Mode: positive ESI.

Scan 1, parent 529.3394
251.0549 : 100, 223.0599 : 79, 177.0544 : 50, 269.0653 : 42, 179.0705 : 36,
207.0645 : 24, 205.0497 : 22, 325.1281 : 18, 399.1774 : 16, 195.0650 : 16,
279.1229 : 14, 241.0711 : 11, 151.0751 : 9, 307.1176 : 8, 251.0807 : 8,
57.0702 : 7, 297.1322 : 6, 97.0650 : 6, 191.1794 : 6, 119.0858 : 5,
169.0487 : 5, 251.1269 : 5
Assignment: Fragments with one fitting formula: 119.0858 C9H11+, 97.0650 C6H9O+, 57.0702 C4H9+. tR 8.3 min.

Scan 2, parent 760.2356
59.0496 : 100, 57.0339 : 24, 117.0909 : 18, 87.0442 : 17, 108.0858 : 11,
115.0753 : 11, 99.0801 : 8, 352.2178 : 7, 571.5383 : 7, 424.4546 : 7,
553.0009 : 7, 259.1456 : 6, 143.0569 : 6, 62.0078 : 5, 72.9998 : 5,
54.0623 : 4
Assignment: Fragments with one fitting formula: 117.0909 C6H13O2+, 115.0753 C6H11O2+, 99.0801 C6H11O+, 87.0442 C4H7O2+, 59.0496 C3H7O+, 57.0339 C3H5O+. tR 11.2 min.

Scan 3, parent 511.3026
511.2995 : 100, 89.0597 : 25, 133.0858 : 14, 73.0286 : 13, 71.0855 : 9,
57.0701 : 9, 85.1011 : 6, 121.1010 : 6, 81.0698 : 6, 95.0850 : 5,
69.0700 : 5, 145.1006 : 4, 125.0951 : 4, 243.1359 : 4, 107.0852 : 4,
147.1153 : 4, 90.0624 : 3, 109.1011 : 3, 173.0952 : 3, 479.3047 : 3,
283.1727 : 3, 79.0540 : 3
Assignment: Fragments with one fitting formula: 145.1006 C11H13+, 133.0858 C6H13O3+, 109.1011 C8H13+, 107.0852 C8H11+, 95.0850 C7H11+, 89.0597 C4H9O2+, 85.1011 C6H13+, 81.0698 C6H9+, 79.0540 C6H7+, 73.0286 C3H5O2+, 71.0855 C5H11+, 69.0700 C5H9+, 57.0701 C4H9+. tR 7.9 min.

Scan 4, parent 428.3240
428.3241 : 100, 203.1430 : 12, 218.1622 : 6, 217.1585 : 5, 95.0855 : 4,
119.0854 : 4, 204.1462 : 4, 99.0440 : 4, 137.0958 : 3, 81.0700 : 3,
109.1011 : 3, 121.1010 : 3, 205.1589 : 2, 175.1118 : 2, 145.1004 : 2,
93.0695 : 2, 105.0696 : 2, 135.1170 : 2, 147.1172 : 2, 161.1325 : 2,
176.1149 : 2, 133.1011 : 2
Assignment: Tentative composition C28H43O3+. The selected precursor is its M+1 isotope peak. tR 6.3 min.

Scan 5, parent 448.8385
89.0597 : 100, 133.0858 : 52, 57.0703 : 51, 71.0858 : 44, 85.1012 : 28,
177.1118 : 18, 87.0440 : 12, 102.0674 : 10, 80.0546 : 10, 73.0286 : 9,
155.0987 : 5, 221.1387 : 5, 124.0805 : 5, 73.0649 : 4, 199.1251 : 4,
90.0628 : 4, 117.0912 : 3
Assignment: Fragments with one fitting formula: 133.0858 C6H13O3+, 89.0597 C4H9O2+, 87.0440 C4H7O2+, 85.1012 C6H13+, 73.0286 C3H5O2+, 71.0858 C5H11+, 57.0703 C4H9+. tR 7.0 min.

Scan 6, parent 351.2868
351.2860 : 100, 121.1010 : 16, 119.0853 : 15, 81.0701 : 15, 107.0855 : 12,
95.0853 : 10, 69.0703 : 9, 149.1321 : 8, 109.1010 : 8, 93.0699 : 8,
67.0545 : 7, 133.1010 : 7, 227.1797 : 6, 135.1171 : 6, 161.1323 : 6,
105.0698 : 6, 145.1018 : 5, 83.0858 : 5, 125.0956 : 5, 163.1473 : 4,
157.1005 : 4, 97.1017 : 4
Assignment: Fragments with one fitting formula: 149.1321 C11H17+, 135.1171 C10H15+, 133.1010 C10H13+, 125.0956 C8H13O+, 119.0853 C9H11+, 109.1010 C8H13+, 107.0855 C8H11+, 105.0698 C8H9+, 97.1017 C7H13+, 95.0853 C7H11+, 93.0699 C7H9+, 83.0858 C6H11+, 81.0701 C6H9+, 69.0703 C5H9+, 67.0545 C5H7+. Formula candidates: C20H40NaO3+ (score 0.09, explains 84%). tR 8.3 min.

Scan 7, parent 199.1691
199.1690 : 100 (precursor), 71.0858 : 11 (C5H11+), 57.0703 : 10 (C4H9+), 85.1012 : 8 (C6H13+), 95.0855 : 7 (C7H11+),
157.1011 : 7, 143.0853 : 6, 81.0700 : 6 (C6H9+), 97.1011 : 5 (C7H13+), 69.0702 : 4 (C5H9+),
83.0855 : 4 (C6H11+), 55.0547 : 4 (C4H7+), 107.0856 : 3 (C8H11+ (C4H12O2 lost)), 125.0959 : 3 (C8H13O+ (C4H10O lost)), 67.0545 : 3 (C5H7+),
171.1166 : 2, 93.0698 : 2 (C7H9+), 73.0287 : 2 (C3H5O2+), 184.1241 : 2, 105.0697 : 1 (C8H9+ (C4H14O2 lost)),
129.0698 : 1, 163.1477 : 1 (C12H19+ (2 H2O lost))
Assignment: Likely formula C12H22O2 ([M+H]+, ion C12H23O2+). tR 7.8 min.

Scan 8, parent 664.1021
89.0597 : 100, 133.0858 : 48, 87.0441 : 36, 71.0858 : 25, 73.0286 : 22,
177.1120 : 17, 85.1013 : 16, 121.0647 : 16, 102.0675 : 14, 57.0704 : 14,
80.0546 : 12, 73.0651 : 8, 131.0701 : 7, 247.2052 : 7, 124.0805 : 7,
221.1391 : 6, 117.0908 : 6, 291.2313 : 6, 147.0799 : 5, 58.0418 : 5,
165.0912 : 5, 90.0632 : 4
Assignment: Fragments with one fitting formula: 147.0799 C10H11O+, 133.0858 C6H13O3+, 131.0701 C6H11O3+, 121.0647 C8H9O+, 117.0908 C6H13O2+, 89.0597 C4H9O2+, 87.0441 C4H7O2+, 85.1013 C6H13+, 73.0651 C4H9O+, 73.0286 C3H5O2+, 71.0858 C5H11+, 57.0704 C4H9+. Formula candidates: C29H31BrNO12+ (score 0.11, explains 89%). tR 6.5 min.

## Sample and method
Source given for the study: environmental samples
Mass spectrometer: Q Exactive
Method: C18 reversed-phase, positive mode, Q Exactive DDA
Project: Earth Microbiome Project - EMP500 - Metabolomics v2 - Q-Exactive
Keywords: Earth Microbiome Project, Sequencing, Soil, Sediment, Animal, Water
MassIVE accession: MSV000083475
